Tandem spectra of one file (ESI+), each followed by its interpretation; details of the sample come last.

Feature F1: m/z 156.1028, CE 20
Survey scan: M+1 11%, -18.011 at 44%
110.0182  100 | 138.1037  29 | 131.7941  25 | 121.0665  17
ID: Ion formula probably C8H14NO2+. This scan alone may not settle the call. Much of the strong signal is not assigned to this ion. It comes off at 0.3 min.

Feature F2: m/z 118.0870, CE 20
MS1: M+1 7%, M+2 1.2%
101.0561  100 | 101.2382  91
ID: Ion formula probably C5H12NO2+. Possibly formed in the source. Much of the strong signal is not assigned to this ion. It comes off at 0.6 min.

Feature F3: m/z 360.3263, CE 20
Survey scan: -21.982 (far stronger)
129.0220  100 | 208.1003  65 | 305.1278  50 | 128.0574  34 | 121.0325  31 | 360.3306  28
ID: Ion formula probably C22H43NNaO+. This ion alone may not settle the call. Much of the strong signal is not assigned to this ion. It comes off at 3.5 min.

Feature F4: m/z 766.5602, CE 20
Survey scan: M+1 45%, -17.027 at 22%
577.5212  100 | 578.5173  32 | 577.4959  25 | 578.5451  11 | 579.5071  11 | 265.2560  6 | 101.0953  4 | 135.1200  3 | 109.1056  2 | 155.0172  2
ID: Ion formula probably C40H81NO10P+. Estimated probability 0.85. It comes off at 4.2 min.

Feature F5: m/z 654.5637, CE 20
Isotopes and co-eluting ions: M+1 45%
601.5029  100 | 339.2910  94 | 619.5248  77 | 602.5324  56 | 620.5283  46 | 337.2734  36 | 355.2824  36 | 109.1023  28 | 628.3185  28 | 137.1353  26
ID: Ion formula probably C39H76NO6+. Estimated probability 0.58. It comes off at 4.7 min.

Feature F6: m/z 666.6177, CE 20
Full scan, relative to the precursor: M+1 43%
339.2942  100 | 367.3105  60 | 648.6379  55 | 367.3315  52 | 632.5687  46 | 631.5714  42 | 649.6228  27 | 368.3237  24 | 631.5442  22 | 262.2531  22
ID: Ion formula probably C45H80NO2+. The call may need more than this one scan. Much of the strong signal is not assigned to this ion. It comes off at 6.2 min.

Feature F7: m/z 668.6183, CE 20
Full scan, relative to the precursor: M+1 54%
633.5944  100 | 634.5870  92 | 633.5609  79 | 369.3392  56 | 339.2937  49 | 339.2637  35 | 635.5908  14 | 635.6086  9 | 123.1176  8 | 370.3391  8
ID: Composition C41H82NO5+; not identified further. Much of the strong signal is not assigned to this ion. It comes off at 6.7 min.

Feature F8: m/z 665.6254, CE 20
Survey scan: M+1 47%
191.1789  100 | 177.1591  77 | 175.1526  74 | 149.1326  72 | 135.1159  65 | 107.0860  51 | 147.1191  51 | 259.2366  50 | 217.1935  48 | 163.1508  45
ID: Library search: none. No confident formula. Fragments with one fitting formula: 149.1326 C11H17+, 107.0860 C8H11+. It comes off at 7.1 min.

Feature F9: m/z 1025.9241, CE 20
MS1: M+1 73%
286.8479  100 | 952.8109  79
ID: Ion formula probably C65H121N2O6+. This ion alone may not settle the call. It comes off at 10.5 min.

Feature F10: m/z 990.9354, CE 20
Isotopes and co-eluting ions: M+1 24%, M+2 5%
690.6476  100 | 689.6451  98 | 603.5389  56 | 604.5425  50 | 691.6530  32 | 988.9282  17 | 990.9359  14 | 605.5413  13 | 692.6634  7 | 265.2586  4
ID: Ion formula probably C63H122NO6+. It comes off at 11.2 min.

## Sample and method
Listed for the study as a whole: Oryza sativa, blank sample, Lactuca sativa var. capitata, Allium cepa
Instrument: Waters Xevo G2 Q-Tof
Run details: tissue: seed; organism: Fagopyrum esculentum
Title: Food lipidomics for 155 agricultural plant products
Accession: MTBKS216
